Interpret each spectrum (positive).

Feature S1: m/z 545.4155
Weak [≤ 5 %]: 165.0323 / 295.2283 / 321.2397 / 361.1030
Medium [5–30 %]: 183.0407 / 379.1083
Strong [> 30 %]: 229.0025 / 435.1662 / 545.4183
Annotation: Ion formula probably C32H58NaO5+. This ion alone may not settle the call. Some main peaks are unassigned, so the spectrum may be mixed. RT = 3.0 min

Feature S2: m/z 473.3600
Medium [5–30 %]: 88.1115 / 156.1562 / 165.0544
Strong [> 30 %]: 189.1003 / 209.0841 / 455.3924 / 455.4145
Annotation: Ion formula probably C28H50NaO4+. This ion alone may not settle the call. RT = 3.0 min

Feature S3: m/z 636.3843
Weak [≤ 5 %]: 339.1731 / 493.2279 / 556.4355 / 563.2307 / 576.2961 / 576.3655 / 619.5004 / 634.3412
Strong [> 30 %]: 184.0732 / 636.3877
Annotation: Ion formula probably C31H59NO10P+. RT = 1.9 min.
Assigned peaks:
- 184.0732: C5H15NO4P+
- 339.1731: C18H28O4P+
- 636.3877: C31H59NO10P+ (precursor)

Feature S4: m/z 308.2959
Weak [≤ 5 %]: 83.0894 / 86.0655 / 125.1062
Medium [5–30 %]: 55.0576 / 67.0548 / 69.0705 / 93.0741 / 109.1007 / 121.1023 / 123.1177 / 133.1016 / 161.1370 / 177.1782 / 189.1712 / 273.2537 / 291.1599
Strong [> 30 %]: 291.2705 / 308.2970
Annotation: Precursor loses NH3 to 291.2705. Low-mass fragments fit 123.1177 C9H15+, 121.1023 C9H13+, 109.1007 C8H13+, 69.0705 C5H9+, 67.0548 C5H7+. No formula scored well. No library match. RT = 3.0 min

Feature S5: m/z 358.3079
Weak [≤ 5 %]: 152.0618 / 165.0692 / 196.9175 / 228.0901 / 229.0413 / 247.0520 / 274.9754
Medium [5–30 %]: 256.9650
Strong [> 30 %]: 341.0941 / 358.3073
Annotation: Ion formula probably C22H41NNaO+. This ion alone may not settle the call. Some main peaks are unassigned, so the spectrum may be mixed. RT = 3.9 min

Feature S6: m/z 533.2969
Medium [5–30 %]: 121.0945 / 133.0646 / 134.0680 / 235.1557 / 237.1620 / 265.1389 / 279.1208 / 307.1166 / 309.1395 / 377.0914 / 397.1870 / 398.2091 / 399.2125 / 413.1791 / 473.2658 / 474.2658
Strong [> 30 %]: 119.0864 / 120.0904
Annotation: Low-mass fragments fit 119.0864 C9H11+. No formula scored well. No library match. RT = 2.2 min

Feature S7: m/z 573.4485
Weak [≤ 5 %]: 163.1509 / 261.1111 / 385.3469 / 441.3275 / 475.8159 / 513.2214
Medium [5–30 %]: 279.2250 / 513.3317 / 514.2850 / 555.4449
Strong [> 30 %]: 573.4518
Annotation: Ion formula probably C36H61O5+. This ion alone may not settle the call. RT = 2.6 min

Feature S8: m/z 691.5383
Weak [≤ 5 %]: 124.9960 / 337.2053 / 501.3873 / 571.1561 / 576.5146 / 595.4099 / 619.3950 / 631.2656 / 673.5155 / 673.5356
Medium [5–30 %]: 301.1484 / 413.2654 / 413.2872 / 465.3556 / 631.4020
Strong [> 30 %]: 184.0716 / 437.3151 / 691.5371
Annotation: Ion formula probably C37H76N2O7P+. RT = 4.1 min.
Assigned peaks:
- 413.2654: C19H42O7P+
- 437.3151: C21H46N2O5P+
- 576.5146: C33H71NO4P+
- 691.5371: C37H76N2O7P+ (precursor)

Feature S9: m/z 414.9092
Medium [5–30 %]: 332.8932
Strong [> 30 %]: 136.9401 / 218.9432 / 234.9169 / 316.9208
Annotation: Likely inorganic or metal-containing ion. RT = 0.5 min

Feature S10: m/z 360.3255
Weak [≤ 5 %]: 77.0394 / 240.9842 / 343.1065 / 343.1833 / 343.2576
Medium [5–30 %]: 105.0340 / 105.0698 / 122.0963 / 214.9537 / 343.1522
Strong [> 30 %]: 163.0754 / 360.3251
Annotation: Ion formula C24H42NO+; adduct and structure open. RT = 4.0 min

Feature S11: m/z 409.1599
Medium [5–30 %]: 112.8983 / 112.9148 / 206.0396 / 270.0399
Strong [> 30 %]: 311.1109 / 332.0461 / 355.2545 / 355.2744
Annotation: Ion formula C22H26NaO6+; adduct and structure open. This ion alone may not settle the call. RT = 0.6 min

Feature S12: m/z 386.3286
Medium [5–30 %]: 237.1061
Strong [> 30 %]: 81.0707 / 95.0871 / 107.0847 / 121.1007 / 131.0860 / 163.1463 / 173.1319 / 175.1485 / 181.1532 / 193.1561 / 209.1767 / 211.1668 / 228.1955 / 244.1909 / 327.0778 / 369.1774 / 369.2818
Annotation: Low-mass fragments fit 131.0860 C10H11+, 121.1007 C9H13+, 81.0707 C6H9+. No formula scored well. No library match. RT = 3.4 min

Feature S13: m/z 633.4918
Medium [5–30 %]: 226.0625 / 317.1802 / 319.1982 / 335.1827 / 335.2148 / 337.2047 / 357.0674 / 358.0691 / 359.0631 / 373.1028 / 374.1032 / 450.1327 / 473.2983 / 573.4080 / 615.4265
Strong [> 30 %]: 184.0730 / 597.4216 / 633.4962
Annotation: Ion formula C34H70N2O6P+; adduct and structure open. This scan alone may not settle the call. RT = 4.0 min

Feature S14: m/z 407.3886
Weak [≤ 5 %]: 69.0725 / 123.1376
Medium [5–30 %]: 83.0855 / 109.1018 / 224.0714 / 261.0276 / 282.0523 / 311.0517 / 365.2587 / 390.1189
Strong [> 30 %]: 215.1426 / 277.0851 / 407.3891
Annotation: Low-mass fragments fit 109.1018 C8H13+, 83.0855 C6H11+. No formula scored well. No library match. RT = 3.0 min

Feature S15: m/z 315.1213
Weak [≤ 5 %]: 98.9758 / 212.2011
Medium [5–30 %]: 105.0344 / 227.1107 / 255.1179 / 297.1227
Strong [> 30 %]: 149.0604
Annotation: Tentatively Diethylene glycol dibenzoate, O=C(OCCOCCOC(=O)c1ccccc1)c1ccccc1 (C18H18O5, [M+H]+). This scan alone may not settle the call. RT = 0.7 min.
Assigned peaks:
- 105.0344: C7H5O+
- 149.0604: C9H9O2+
Candidates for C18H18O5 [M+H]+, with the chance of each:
- Diethylene glycol dibenzoate, O=C(OCCOCCOC(=O)c1ccccc1)c1ccccc1 0.55
- none of these 0.45

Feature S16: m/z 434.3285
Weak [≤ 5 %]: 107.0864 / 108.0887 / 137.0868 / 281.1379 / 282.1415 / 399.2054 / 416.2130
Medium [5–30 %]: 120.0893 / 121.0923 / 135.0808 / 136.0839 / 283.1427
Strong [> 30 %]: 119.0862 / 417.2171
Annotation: Low-mass fragments fit 135.0808 C9H11O+, 119.0862 C9H11+. No formula scored well. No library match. RT = 0.6 min

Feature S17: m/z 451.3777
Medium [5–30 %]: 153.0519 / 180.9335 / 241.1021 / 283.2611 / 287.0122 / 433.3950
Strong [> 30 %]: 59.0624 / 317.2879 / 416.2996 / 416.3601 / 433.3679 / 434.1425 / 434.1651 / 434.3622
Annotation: Ion formula probably C28H51O4+. RT = 3.0 min

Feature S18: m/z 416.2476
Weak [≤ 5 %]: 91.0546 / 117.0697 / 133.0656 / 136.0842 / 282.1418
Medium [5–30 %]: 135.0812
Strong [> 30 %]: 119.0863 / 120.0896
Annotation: Low-mass fragments fit 135.0812 C9H11O+, 119.0863 C9H11+. No formula scored well. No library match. RT = 0.6 min

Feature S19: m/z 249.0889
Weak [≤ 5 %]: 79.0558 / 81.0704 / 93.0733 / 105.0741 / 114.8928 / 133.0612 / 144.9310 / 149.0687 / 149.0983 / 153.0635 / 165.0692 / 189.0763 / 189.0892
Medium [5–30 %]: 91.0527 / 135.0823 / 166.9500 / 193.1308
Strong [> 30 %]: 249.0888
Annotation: Low-mass fragments fit 81.0704 C6H9+. No formula scored well. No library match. RT = 0.5 min

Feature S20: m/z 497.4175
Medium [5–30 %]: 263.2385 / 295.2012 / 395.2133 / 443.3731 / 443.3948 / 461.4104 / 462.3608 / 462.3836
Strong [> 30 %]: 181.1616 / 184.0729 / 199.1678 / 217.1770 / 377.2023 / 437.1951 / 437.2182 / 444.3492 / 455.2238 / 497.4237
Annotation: Precursor loses H2O + NH3 to 462.3836. No formula scored well. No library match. RT = 2.2 min

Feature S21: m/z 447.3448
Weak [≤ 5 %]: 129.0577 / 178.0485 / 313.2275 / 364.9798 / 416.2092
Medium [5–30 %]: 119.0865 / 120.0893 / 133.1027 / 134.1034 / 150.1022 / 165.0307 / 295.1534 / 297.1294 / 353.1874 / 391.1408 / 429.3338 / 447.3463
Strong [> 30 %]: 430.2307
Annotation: Low-mass fragments fit 150.1022 C8H12N3+, 119.0865 C9H11+. No formula scored well. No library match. RT = 0.9 min

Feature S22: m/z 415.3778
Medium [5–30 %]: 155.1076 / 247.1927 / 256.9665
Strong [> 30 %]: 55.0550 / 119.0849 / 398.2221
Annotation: Low-mass fragments fit 155.1076 C9H15O2+, 55.0550 C4H7+. No formula scored well. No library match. RT = 2.8 min

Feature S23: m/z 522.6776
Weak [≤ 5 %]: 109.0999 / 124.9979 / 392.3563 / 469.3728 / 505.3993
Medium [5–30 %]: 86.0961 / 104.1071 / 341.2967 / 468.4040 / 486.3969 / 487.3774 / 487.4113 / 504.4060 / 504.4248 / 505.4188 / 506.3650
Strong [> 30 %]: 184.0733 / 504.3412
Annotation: Low-mass fragments fit 104.1071 C5H14NO+, 86.0961 C5H12N+. Commonly read as 104.1071 (choline), though other structures fit. No formula scored well. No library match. RT = 2.4 min

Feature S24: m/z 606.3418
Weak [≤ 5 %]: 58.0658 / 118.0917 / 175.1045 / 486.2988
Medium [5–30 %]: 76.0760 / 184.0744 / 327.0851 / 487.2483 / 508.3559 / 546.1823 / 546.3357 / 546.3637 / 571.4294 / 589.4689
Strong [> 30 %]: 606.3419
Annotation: Low-mass fragments fit 76.0760 C3H10NO+, 58.0658 C3H8N+. No formula scored well. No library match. RT = 2.1 min

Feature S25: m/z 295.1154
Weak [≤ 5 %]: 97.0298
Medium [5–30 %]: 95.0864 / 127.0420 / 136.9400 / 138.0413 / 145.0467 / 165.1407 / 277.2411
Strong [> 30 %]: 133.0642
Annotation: Precursor loses C6H10O5 to 133.0642. Low-mass fragments fit 95.0864 C7H11+. No formula scored well. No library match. RT = 0.6 min

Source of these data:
Sample origin: Homo sapiens
Clinical group: metabolic syndrome
Material: plasma
Time: visit 1
Data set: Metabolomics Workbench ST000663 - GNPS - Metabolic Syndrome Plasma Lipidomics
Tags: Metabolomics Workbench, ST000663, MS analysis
